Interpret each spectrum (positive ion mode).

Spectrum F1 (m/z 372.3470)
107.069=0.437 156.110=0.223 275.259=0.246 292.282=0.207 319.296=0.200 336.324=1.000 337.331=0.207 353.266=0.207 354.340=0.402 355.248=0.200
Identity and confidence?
Tentative composition C22H46NO3+. Retention time: 6.1 min.

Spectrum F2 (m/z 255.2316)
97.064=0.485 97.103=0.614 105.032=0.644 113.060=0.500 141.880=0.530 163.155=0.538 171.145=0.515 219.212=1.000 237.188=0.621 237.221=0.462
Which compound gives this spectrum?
Tentative composition C16H31O2+. Much of the strong signal is not assigned to this ion. Retention time: 6.0 min.

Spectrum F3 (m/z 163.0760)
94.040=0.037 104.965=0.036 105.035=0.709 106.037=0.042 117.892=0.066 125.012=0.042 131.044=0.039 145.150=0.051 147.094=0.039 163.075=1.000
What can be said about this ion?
Composition C10H11O2+; not identified further. A better scan would help confirm this. Retention time: 6.3 min.

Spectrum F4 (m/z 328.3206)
121.100=0.118 146.061=0.057 280.302=0.082 281.302=0.078 292.301=0.082 [C20H38N+] 310.311=1.000 [C20H40NO+] 310.971=0.057 311.311=0.212 312.317=0.060 328.317=0.186
Annotation?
Tentative composition C20H42NO2+. Retention time: 6.3 min.

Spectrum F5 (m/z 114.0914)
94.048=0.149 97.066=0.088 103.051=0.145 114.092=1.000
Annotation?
Composition C6H12NO+; not identified further. Retention time: 6.2 min.

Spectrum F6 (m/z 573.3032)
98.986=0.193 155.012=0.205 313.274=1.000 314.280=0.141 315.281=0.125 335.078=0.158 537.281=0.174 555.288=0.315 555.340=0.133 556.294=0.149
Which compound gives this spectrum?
Tentatively the lipid LPI 16:0 (C25H49O12P, [M+H]+). Retention time: 5.9 min.

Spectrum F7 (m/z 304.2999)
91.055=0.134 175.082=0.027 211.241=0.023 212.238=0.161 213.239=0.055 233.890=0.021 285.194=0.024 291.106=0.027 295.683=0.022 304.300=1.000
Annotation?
[M]+ of C21H38N; a weak lead is Benzododecinium, CCCCCCCCCCCC[N+](C)(C)Cc1ccccc1 or something close to it. Retention time: 5.9 min.

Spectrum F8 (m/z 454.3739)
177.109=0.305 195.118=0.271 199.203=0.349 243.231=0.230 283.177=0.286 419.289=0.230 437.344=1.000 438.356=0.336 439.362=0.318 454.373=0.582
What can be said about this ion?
Composition C23H52NO7+; not identified further. A better scan would help confirm this. Retention time: 6.5 min.

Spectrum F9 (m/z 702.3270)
105.032=0.024 163.076=1.000 [C10H11O2+] 164.080=0.086 343.154=0.490 [C20H23O5+] 344.158=0.114 360.182=0.093 [C20H26NO5+] 361.179=0.025 365.138=0.155 [C22H21O5+] 700.475=0.021
Annotation?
[2M+NH4]+ of C20H22O5; best candidate, uncertain: Di(propylene glycol) dibenzoate, CC(COCC(C)OC(=O)c1ccccc1)OC(=O)c1ccccc1. Class: Benzene and substituted derivatives. Another ion of the same compound would help confirm this. Retention time: 6.4 min.

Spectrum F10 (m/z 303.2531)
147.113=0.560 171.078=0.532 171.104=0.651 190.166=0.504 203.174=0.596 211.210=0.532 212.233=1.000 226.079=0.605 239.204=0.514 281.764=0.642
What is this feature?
Composition C17H35O4+; not identified further. A better scan would help confirm this. Much of the strong signal is not assigned to this ion. Retention time: 6.1 min.

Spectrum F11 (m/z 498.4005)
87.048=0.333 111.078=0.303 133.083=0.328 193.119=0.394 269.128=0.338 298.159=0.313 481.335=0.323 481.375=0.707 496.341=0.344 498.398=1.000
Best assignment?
Tentative composition C25H56NO8+. This spectrum alone may not be enough to confirm it. Retention time: 6.5 min.

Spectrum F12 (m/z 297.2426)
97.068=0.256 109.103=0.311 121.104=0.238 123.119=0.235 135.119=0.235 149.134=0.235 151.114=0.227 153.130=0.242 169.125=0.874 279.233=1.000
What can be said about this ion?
Composition C18H33O3+; not identified further. Much of the strong signal is not assigned to this ion. Retention time: 6.6 min.

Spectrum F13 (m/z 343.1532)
91.053=0.043 [C7H7+] 105.034=0.276 [C7H5O+] 106.035=0.078 162.919=0.067 163.075=1.000 [C10H11O2+] 164.078=0.158 165.080=0.042 191.102=0.047 311.666=0.048 325.328=0.045
What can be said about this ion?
[M+H]+ of C20H22O5; a weak lead is Di(propylene glycol) dibenzoate, CC(COCC(C)OC(=O)c1ccccc1)OC(=O)c1ccccc1 or something close to it. A better scan would help confirm this. Retention time: 6.1 min.
Possible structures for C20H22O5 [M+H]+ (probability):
- Di(propylene glycol) dibenzoate, CC(COCC(C)OC(=O)c1ccccc1)OC(=O)c1ccccc1: 0.35
- 2-(2-benzoyloxypropoxy)propyl benzoate, CC(COC(=O)c1ccccc1)OCC(C)OC(=O)c1ccccc1: 0.06
- 3-(3-benzoyloxypropoxy)propyl benzoate, O=C(OCCCOCCCOC(=O)c1ccccc1)c1ccccc1: 0.04
- something else: 0.55

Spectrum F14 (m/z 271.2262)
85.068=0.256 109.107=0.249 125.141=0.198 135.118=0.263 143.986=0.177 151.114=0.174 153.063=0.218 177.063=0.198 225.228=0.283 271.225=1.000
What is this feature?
Tentative composition C16H31O3+. A better scan would help confirm this. Much of the strong signal is not assigned to this ion. Retention time: 6.1 min.

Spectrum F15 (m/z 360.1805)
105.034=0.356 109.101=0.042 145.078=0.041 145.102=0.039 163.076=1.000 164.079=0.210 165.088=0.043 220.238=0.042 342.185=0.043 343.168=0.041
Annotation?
Composition C20H26NO5+; not identified further. A better scan would help confirm this. Retention time: 6.1 min.

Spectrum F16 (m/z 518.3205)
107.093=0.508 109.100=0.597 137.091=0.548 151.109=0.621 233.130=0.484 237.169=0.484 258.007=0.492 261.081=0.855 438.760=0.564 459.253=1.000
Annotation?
Composition C24H50NNaO7P+; not identified further. Another ion of the same compound would help confirm this. Retention time: 6.1 min.

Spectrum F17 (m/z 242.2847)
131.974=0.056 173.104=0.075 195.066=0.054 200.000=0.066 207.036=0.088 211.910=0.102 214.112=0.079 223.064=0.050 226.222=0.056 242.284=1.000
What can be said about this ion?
Tentative composition C16H36N+. Retention time: 6.2 min.

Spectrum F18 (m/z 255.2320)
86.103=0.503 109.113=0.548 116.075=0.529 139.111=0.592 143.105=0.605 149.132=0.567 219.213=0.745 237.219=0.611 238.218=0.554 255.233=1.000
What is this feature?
Tentative composition C16H31O2+. Much of the strong signal is not assigned to this ion. Retention time: 6.4 min.

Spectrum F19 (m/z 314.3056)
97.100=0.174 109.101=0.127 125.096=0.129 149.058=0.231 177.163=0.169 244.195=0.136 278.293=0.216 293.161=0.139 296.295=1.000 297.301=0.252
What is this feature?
C19H40NO2+; most likely C19H39NO2 as [M+H]+. No structure assigned. Retention time: 6.0 min.

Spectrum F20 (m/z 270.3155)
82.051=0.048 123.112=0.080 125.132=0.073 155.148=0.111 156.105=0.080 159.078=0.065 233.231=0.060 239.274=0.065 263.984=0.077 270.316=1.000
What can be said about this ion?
Tentative composition C18H40N+. Retention time: 6.4 min.

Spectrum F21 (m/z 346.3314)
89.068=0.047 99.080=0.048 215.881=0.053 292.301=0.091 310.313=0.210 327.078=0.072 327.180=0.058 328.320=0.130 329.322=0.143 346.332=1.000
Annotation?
Tentative composition C20H44NO3+. Retention time: 6.0 min.

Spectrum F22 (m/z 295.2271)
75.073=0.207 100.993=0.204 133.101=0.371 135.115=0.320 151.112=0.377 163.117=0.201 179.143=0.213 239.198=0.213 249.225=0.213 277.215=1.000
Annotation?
Composition C18H31O3+; not identified further. Much of the strong signal is not assigned to this ion. Retention time: 6.3 min.

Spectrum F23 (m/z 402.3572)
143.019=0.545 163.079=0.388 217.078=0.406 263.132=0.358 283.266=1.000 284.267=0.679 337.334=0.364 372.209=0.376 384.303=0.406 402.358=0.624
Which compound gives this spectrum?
Tentative composition C23H48NO4+. A better scan would help confirm this. Much of the strong signal is not assigned to this ion. Retention time: 6.4 min.

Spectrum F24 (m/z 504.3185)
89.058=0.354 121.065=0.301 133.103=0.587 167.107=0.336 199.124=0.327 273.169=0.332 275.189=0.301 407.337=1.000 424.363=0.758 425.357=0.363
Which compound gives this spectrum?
Small ions: 167.107 C10H15O2+, 121.065 C8H9O+. Retention time: 6.4 min.

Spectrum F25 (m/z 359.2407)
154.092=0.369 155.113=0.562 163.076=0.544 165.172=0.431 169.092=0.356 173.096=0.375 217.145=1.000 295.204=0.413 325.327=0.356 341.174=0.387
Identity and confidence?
No annotation. Retention time: 6.0 min.

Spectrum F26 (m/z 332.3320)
91.054=0.079 [C7H7+] 97.105=0.008 105.028=0.007 173.188=0.007 235.986=0.007 240.269=0.153 [C16H34N+] 241.272=0.063 273.138=0.008 330.230=0.009 332.333=1.000 [precursor]
What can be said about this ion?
[M]+ of C23H42N; a weak lead is Benzyl-dimethyl-tetradecylammonium, CCCCCCCCCCCCCC[N+](C)(C)Cc1ccccc1 or something close to it. Class: Benzene and substituted derivatives. A better scan would help confirm this. Retention time: 6.5 min.
Possible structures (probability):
- Benzyl-dimethyl-tetradecylammonium, CCCCCCCCCCCCCC[N+](C)(C)Cc1ccccc1 as [M]+: 0.58
- N-benzylhexadecan-1-amine, CCCCCCCCCCCCCCCCNCc1ccccc1 as [M+H]+: 0.03
- Piptamine(antibiotic), CCCCCCCCCCCCCCCN(C)Cc1ccccc1 as [M+H]+: 0.03
- something else: 0.36

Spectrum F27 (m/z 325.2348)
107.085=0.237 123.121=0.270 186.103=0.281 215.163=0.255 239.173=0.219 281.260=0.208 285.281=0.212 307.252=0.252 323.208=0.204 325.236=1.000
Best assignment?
Tentative composition C17H34NaO4+. Another ion of the same compound would help confirm this. Much of the strong signal is not assigned to this ion. Retention time: 6.1 min.

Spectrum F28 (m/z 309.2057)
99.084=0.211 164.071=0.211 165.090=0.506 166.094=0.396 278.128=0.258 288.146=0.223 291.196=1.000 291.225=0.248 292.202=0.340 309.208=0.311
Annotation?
Tentative composition C18H29O4+. Much of the strong signal is not assigned to this ion. Retention time: 6.0 min.

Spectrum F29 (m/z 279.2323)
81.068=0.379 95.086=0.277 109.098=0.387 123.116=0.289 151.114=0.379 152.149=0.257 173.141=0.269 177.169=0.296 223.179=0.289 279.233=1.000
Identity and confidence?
Tentative composition C18H31O2+. Much of the strong signal is not assigned to this ion. Retention time: 6.1 min.

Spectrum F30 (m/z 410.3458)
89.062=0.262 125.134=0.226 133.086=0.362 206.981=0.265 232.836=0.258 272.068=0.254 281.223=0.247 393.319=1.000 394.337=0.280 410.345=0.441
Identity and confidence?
Mass differences fit NH3 to 393.319. Small ions: 133.086 C6H13O3+. Commonly read as 133.086 (polyethylene glycol unit), though other structures fit. Retention time: 6.5 min.

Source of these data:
Organism or sample type: Homo sapiens
Acquired on: maXis
Study design: Skin swabs from a single volunteer were collected at psoriasis lesions and at nearby healthy skin to compare skin metabolites. The design is a pilot observational comparison of lesional versus healthy skin, with blanks and empty swabs.
Sample: clinical group: healthy; extract: ethanol-water (1:1); material: skin swab; method: C18 reverse phase, ESI positive, maXis
Title: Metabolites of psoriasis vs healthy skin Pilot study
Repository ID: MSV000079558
